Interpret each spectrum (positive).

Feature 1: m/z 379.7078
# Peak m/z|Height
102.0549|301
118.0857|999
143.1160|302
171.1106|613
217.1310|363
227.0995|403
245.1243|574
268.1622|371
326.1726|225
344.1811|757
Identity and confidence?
Low-mass fragments fit 118.0857 C5H12NO2+, 102.0549 C4H8NO2+. No formula scored well. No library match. It comes off at 3.2 min.

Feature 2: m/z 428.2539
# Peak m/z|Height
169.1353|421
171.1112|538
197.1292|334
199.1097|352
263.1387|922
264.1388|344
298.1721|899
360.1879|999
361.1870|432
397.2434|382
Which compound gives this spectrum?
Precursor loses C5H8 to 360.1879. Tentative formulas, best first: C24H34N3O4+ (score 0.19, explains 81%). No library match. It comes off at 3.4 min.

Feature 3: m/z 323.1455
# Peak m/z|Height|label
165.1679|33|
251.1224|102|C12H20NaO4+ loss of C3H4O2
283.2638|32|
323.1455|999|C15H24NaO6+ (precursor)
Identity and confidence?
Best ion formula, uncertain: C15H24NaO6+. (p = 0.52). It comes off at 5.0 min.

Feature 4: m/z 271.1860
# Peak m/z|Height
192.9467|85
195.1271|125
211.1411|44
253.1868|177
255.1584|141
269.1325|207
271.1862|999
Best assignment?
The ion is C13H28NaO4+. This ion alone may not settle the call. It comes off at 4.5 min.

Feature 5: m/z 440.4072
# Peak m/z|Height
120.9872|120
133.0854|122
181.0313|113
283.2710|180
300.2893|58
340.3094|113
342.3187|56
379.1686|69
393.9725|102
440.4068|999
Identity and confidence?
The ion is C27H54NO3+. A better scan would help confirm this. It comes off at 6.6 min.

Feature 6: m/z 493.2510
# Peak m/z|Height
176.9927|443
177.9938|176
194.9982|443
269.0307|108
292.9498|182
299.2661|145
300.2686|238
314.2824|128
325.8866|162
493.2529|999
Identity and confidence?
Best ion formula, uncertain: C21H43NaO9P+. A better scan would help confirm this. It comes off at 5.6 min.

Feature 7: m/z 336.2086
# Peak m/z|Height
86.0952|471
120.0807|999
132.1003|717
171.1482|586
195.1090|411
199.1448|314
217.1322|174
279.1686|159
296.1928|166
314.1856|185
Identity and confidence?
Low-mass fragments fit 120.0807 C8H10N+, 86.0952 C5H12N+. No formula scored well. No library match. It comes off at 3.6 min.

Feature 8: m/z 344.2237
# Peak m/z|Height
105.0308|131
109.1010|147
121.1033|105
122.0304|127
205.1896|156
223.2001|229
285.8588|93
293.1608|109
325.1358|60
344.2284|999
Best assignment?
Best ion formula, uncertain: C18H34NO3S+. It comes off at 6.5 min.

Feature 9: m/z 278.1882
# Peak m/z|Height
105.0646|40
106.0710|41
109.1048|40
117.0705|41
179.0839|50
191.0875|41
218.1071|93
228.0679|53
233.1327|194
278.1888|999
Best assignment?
The ion is C20H24N+. It comes off at 4.2 min.

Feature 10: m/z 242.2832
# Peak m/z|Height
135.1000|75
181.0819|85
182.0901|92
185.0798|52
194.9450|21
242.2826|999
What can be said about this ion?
Best ion formula, uncertain: C16H36N+. It comes off at 6.3 min.

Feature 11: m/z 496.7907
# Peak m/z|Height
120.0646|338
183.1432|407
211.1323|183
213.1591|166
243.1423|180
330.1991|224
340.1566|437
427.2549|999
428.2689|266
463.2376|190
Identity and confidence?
Low-mass fragments fit 120.0646 C4H10NO3+. No formula scored well. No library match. It comes off at 3.0 min.

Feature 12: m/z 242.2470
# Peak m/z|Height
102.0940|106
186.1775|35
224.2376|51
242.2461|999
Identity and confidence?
Best ion formula, uncertain: C15H32NO+. It comes off at 6.6 min.

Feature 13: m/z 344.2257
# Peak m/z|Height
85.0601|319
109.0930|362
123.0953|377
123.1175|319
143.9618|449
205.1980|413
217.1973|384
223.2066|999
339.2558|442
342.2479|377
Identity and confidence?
Low-mass fragments fit 123.1175 C9H15+. No formula scored well. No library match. It comes off at 6.4 min.

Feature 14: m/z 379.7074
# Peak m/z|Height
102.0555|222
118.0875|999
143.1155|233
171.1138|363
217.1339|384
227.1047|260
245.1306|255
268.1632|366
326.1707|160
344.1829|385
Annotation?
Low-mass fragments fit 118.0875 C5H12NO2+, 102.0555 C4H8NO2+. No formula scored well. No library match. It comes off at 3.2 min.

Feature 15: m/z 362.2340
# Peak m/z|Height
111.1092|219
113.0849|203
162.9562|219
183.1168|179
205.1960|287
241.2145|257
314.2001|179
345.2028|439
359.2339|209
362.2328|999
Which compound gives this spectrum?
Tentative formulas, best first: C21H32NO4+ (score 0.18, explains 52%). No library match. It comes off at 5.1 min.

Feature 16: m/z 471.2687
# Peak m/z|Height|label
229.0406|33|
247.0610|44|
299.2548|999|C18H35O3+
300.2592|189|
379.2205|56|C18H36O6P+ loss of C3H8O3
435.2489|58|C21H40O7P+ loss of 2 H2O
436.2404|35|
453.2575|103|C21H42O8P+ loss of H2O
Best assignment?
Likely the lipid LPG 15:0 (C21H43O9P, [M+H]+). A better scan would help confirm this. (p = 0.71). It comes off at 5.6 min.

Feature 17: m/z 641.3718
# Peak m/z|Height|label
145.0554|56|
208.2205|80|
211.1415|72|
289.0904|58|C12H17O8+
299.2530|411|
300.2616|110|
317.2679|999|C18H37O4+
318.2722|334|
325.1087|141|
615.9283|59|
Best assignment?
Best ion formula, uncertain: C30H57O14+. It comes off at 5.5 min.

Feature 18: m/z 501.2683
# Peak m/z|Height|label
155.0813|257|C7H11N2O2+
181.0980|203|C9H13N2O2+
185.1608|181|
215.1375|958|
216.1450|146|C8H18N5O2+
226.1607|133|C16H20N+
272.1612|999|
292.1260|214|
293.1415|140|C17H17N4O+
385.2433|178|C19H29N8O+
Which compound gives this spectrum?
Best ion formula, uncertain: C27H33N8O2+. A better scan would help confirm this. (p = 0.63). It comes off at 3.1 min.
Possible structures for C27H32N8O2 [M+H]+ (probability): CCc1nc(N)nc(N)c1-c1ccc(OCCCOc2ccc(-c3c(N)nc(N)nc3CC)cc2)cc1 (0.20) | not listed (0.80)

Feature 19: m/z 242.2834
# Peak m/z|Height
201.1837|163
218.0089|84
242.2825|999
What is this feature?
The ion is C16H36N+. A better scan would help confirm this. It comes off at 6.3 min.

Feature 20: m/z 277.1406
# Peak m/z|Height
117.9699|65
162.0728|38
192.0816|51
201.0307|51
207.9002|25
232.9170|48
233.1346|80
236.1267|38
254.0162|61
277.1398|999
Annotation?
The ion is C14H22NaO4+. This ion alone may not settle the call. It comes off at 4.5 min.

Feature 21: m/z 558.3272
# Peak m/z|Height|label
263.1376|189|C14H19N2O3+
264.1446|31|
360.1903|999|
361.1936|198|
558.3259|139|C29H44N5O6+ (precursor)
What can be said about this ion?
[M+H]+ of C29H43N5O6; probably CC(C)C(N)C(=O)NC(C(=O)N1CCCC1C(=O)N1CCCC1C(=O)NC(Cc1ccccc1)C(=O)O)C(C)C or a near isomer. Likely class: Polypeptides. (p = 0.78). It comes off at 3.1 min.
Possible structures for C29H43N5O6 [M+H]+ (probability): CC(C)C(N)C(=O)NC(C(=O)N1CCCC1C(=O)N1CCCC1C(=O)NC(Cc1ccccc1)C(=O)O)C(C)C (0.78) | not listed (0.22)

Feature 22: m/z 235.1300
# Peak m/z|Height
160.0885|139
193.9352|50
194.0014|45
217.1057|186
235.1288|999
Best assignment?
The ion is C12H20NaO3+. This ion alone may not settle the call. It comes off at 4.9 min.

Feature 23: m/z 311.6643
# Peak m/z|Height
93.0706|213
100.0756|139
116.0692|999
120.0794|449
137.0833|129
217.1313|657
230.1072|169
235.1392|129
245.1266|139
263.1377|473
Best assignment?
Low-mass fragments fit 93.0706 C7H9+. No formula scored well. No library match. It comes off at 3.2 min.

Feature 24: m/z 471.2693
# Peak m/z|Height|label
166.9372|95|C2O7P+
243.2250|102|
245.2316|120|
299.2559|999|C18H35O3+
300.2595|93|
303.0544|69|
358.2133|65|
358.2756|69|
393.1927|97|
462.7618|77|
Which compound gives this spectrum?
Tentatively the lipid LPG 15:0 (C21H43O9P, [M+H]+). (p = 0.53). It comes off at 5.5 min.

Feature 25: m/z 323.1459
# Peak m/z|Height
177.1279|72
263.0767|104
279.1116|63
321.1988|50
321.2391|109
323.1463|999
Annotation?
Best ion formula, uncertain: C15H24NaO6+. A better scan would help confirm this. It comes off at 4.9 min.

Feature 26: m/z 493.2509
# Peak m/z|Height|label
195.0044|999|
235.1253|98|
244.2414|67|
297.2306|78|
299.2160|63|C15H32NaO4+
299.2533|433|
300.2677|115|
359.0598|96|
383.1467|122|
493.2544|594|C21H43NaO9P+ (precursor)
What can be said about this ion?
Tentatively the lipid LPG 15:0 (C21H43O9P, [M+Na]+). A better scan would help confirm this. (p = 0.66). It comes off at 5.5 min.

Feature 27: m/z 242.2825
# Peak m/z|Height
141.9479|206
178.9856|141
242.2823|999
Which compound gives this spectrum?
Best ion formula, uncertain: C16H36N+. A better scan would help confirm this. It comes off at 6.4 min.

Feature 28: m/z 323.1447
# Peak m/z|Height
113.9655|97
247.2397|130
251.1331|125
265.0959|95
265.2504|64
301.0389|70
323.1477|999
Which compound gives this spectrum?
Best ion formula, uncertain: C15H24NaO6+. A better scan would help confirm this. It comes off at 4.9 min.

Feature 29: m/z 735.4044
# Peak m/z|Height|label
148.0599|408|
213.1256|999|C15H17O+
217.1314|367|
224.1432|250|C16H18N+
249.1049|278|C9H17N2O6+
301.1193|316|
355.2681|490|
360.1942|923|
399.1642|234|
735.4081|515|C39H55N6O8+ (precursor)
Which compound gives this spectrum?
[M+H]+ of C39H54N6O8; a weak lead is CC(C)CC(N)C(=O)NC(C(=O)NC(Cc1ccc(O)cc1)C(=O)N1CCCC1C(=O)NC(Cc1ccccc1)C(=O)N1CCCC1C(=O)O)C(C)C or something close to it. A better scan would help confirm this. (p = 0.51). It comes off at 3.5 min.
Possible structures for C39H54N6O8 [M+H]+ (probability): CC(C)CC(N)C(=O)NC(C(=O)NC(Cc1ccc(O)cc1)C(=O)N1CCCC1C(=O)NC(Cc1ccccc1)C(=O)N1CCCC1C(=O)O)C(C)C (0.31) | not listed (0.69)

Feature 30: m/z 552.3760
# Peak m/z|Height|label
115.9571|296|
170.1366|156|
183.1502|203|C10H19N2O+
211.1540|248|C10H19N4O+
229.1525|999|C11H21N2O3+
230.1532|181|
269.1938|165|C13H25N4O2+
311.1603|136|C15H23N2O5+
324.2369|311|
552.3726|944|C28H50N5O6+ (precursor)
What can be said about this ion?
C28H50N5O6+; most likely C28H49N5O6 as [M+H]+. No structure assigned. Likely class: Carboxylic acids and derivatives. A better scan would help confirm this. (p = 0.88). It comes off at 3.6 min.
Possible structures for C28H49N5O6 [M+H]+ (probability): CCC(C)C(N)C(=O)N1CCCC1C(=O)NC(C(=O)N1CCCC1C(=O)NC(C(=O)O)C(C)CC)C(C)CC (in silico) (0.13) | CC(C)CC(N)C(=O)N1CCCC1C(=O)NC(CC(C)C)C(=O)N1CCCC1C(=O)NC(CC(C)C)C(=O)O (0.04) | not listed (0.83)

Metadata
Organism: Staphylococcus aureus
MS platform: maXis
Study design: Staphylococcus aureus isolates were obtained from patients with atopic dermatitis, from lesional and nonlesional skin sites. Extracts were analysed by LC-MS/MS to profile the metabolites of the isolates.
Clinical group: atopic dermatitis
Extract: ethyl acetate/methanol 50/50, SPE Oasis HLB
Material: bacterial isolate extract
Study: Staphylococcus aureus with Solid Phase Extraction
